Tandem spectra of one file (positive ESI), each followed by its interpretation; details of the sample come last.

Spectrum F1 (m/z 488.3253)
57.070 (22) (C4H9+)
71.086 (24) (C5H11+)
85.101 (16) (C6H13+)
89.060 (100) (C4H9O2+)
107.070 (7) (C4H11O3+)
133.086 (43) (C6H13O3+)
177.112 (11) (C8H17O4+)
195.123 (41) (C8H19O5+)
391.342 (84) (C22H47O5+ (H3NO3S lost))
392.346 (24)
Result: Tentatively CCCCCCCCCCCCCCOCCOCCOCCOCCOS(=O)(=O)O or a related isomer (C22H46O8S, [M+NH4]+). Class: Organic sulfuric acids and derivatives. (p = 0.63). tR 371 s.
Chance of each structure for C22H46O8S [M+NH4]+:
0.63 CCCCCCCCCCCCCCOCCOCCOCCOCCOS(=O)(=O)O
0.37 other

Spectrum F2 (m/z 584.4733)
87.044 (4)
89.060 (100) (C4H9O2+)
90.063 (4)
133.086 (64) (C6H13O3+)
134.089 (3)
177.112 (15) (C8H17O4+)
178.116 (2)
371.228 (15) (C16H35O9+)
372.232 (3)
Result: Tentatively CCCCCCCCCCCCCCOCCOCCOCCOCCOCCOCCOCCOCCO or a related isomer (C30H62O9, [M+NH4]+). Class: Organooxygen compounds. (p = 0.60). tR 378 s.
Chance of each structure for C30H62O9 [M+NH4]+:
0.60 CCCCCCCCCCCCCCOCCOCCOCCOCCOCCOCCOCCOCCO
0.40 other

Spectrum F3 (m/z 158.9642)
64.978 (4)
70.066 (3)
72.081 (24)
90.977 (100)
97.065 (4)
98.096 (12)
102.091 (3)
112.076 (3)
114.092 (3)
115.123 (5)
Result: Reads as inorganic or metal-containing ion. This scan alone may not settle the call. (p = 0.78). tR 369 s.

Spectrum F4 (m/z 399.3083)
57.070 (5) (C4H9+)
71.086 (4) (C5H11+)
89.060 (8)
95.086 (5) (C7H11+)
107.070 (11) (C4H11O3+)
139.047 (3)
199.073 (4)
232.082 (3)
266.200 (3)
399.308 (100) (precursor)
Result: Tentatively 2-[2-[2-(2-tridecoxyethoxy)ethoxy]ethoxy]ethanol, CCCCCCCCCCCCCOCCOCCOCCOCCO or a related isomer (C21H44O5, [M+Na]+). Class: Organooxygen compounds. Another ion of the same compound would help confirm this. (p = 0.53). tR 366 s.

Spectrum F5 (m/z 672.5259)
71.086 (3)
85.119 (2)
87.044 (6) (C4H7O2+)
89.060 (100) (C4H9O2+)
133.086 (59) (C6H13O3+)
134.089 (5)
177.112 (12) (C8H17O4+)
369.950 (2)
406.759 (3)
427.186 (2)
Result: C34H74NO11+; most likely C34H70O11 as [M+NH4]+. No structure assigned. Class: Organooxygen compounds. (p = 0.89). tR 374 s.
Chance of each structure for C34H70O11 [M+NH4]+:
0.28 CCCCCCCCCCCCCCOCCOCCOCCOCCOCCOCCOCCOCCOCCOCCO
0.05 CCCCCCCCCCCCC(C)OCCOCCOCCOCCOCCOCCOCCOCCOCCOCCO (in silico)
0.67 other

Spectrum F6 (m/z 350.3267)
57.070 (3)
71.086 (4)
89.060 (72)
90.063 (2)
107.070 (3)
133.086 (11)
151.097 (100) (C6H15O4+)
152.100 (7)
Result: Tentatively 2-[2-(2-tridecoxyethoxy)ethoxy]ethanol, CCCCCCCCCCCCCOCCOCCOCCO or a related isomer (C19H40O4, [M+NH4]+). Class: Organooxygen compounds. (p = 0.50). tR 369 s.
Chance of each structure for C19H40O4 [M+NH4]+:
0.50 2-[2-(2-tridecoxyethoxy)ethoxy]ethanol, CCCCCCCCCCCCCOCCOCCOCCO
0.09 2-[2-(2-tridecan-2-yloxyethoxy)ethoxy]ethanol, CCCCCCCCCCCC(C)OCCOCCOCCO
0.41 other

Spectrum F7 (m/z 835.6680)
57.070 (4) (C4H9+)
71.073 (10)
81.070 (6) (C6H9+)
86.097 (100) (C5H12N+)
87.100 (5)
91.890 (5)
91.893 (5)
146.982 (75) (C2H5NaO4P+)
184.073 (78)
185.077 (6)
Result: Ion formula probably C47H93N2NaO6P+. (p = 0.65). tR 370 s.

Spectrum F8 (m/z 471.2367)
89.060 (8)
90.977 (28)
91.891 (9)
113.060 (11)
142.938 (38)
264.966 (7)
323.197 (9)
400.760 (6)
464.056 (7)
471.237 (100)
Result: Low-mass fragments fit 113.060 C6H9O2+, 89.060 C4H9O2+. Possible markers: 89.060 (polyethylene glycol unit). tR 368 s.

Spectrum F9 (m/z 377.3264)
57.070 (8) (C4H9+)
71.086 (14) (C5H11+)
85.065 (7) (C5H9O+)
89.060 (100)
129.018 (9)
133.086 (53)
149.023 (12)
151.096 (34) (C6H15O4+)
177.112 (15)
195.123 (45) (C8H19O5+)
Result: Tentatively 2-[2-[2-(2-tridecoxyethoxy)ethoxy]ethoxy]ethanol, CCCCCCCCCCCCCOCCOCCOCCOCCO or a related isomer (C21H44O5, [M+H]+). Class: Organooxygen compounds. (p = 0.55). tR 369 s.
Chance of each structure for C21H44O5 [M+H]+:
0.55 2-[2-[2-(2-tridecoxyethoxy)ethoxy]ethoxy]ethanol, CCCCCCCCCCCCCOCCOCCOCCOCCO
0.45 other

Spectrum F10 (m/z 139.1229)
74.097 (100) (C4H12N+ (C4H3N lost))
75.100 (2)
98.096 (4)
113.964 (3)
114.089 (6)
116.972 (8)
122.060 (4)
139.123 (44) (precursor)
Result: Ion formula probably C8H15N2+. (p = 0.74). tR 366 s.

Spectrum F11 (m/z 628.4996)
57.070 (3)
71.086 (2)
87.044 (5) (C4H7O2+)
89.060 (100) (C4H9O2+)
90.063 (4)
133.086 (67) (C6H13O3+)
134.089 (4)
177.112 (12) (C8H17O4+)
313.274 (3)
415.254 (9) (C18H39O10+)
Result: Tentatively CCCCCCCCCCCCCCOCCOCCOCCOCCOCCOCCOCCOCCOCCO or a related isomer (C32H66O10, [M+NH4]+). Class: Organooxygen compounds. (p = 0.65). tR 376 s.
Chance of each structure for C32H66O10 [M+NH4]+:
0.65 CCCCCCCCCCCCCCOCCOCCOCCOCCOCCOCCOCCOCCOCCO
0.35 other

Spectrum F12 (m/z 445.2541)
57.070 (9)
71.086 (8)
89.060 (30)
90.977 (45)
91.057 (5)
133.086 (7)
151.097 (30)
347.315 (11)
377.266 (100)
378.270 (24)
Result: Low-mass fragments fit 151.097 C6H15O4+, 133.086 C6H13O3+, 89.060 C4H9O2+, 71.086 C5H11+. Possible markers: 89.060 (polyethylene glycol unit). tR 368 s.

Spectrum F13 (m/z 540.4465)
89.060 (100)
90.063 (4)
133.086 (71)
134.089 (4)
177.112 (19)
239.149 (4)
283.175 (3)
321.182 (4)
327.201 (27) (C14H31O8+)
328.205 (4)
Result: Tentatively CCCCCCCCCCCCCCOCCOCCOCCOCCOCCOCCOCCO or a related isomer (C28H58O8, [M+NH4]+). Class: Organooxygen compounds. (p = 0.59). tR 377 s.
Chance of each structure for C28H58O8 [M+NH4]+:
0.59 CCCCCCCCCCCCCCOCCOCCOCCOCCOCCOCCOCCO
0.41 other

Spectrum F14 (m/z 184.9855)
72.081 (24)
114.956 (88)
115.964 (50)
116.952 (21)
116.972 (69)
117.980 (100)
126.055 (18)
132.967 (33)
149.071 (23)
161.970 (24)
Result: Reads as inorganic or metal-containing ion. (p = 0.80). tR 379 s.

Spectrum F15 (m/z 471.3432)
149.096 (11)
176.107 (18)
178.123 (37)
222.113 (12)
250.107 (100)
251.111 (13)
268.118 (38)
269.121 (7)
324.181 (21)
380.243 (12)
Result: Low-mass fragments fit 149.096 C10H13O+. Formula candidates: C25H47N2O6+ (score 0.14, explains 58%). tR 374 s.

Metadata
Source: Homo sapiens
Instrument: Q Exactive
Sample: material: human milk
